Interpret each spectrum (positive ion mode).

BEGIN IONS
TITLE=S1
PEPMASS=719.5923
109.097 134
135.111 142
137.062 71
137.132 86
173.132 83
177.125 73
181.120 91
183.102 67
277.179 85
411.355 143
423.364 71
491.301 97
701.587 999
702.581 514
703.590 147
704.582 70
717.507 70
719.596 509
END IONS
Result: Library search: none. No confident formula. Small ions: 173.132 C13H17+, 137.132 C10H17+. Retention time: 550 s.

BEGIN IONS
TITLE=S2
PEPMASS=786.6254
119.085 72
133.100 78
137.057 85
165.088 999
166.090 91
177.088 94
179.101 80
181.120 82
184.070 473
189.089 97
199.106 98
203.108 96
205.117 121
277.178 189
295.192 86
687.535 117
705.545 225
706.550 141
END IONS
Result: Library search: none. No confident formula. Small ions: 133.100 C10H13+, 119.085 C9H11+. Retention time: 553 s.

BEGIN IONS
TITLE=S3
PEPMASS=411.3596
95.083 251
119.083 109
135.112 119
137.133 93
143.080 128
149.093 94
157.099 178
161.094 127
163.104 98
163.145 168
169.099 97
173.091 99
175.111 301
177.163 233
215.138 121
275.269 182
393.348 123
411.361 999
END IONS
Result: Best ion formula, uncertain: C29H47O+. This scan alone may not settle the call. Retention time: 577 s.

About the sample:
Organism or sample type: Atta texana
Instrument: maXis
Study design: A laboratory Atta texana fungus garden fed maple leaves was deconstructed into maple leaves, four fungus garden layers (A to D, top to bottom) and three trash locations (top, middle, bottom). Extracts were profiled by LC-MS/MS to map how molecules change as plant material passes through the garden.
Extract: dichloromethane-methanol (2:1)
Method: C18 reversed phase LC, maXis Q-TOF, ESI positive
Material: fungus garden
Setting: fungus garden layer D
Project: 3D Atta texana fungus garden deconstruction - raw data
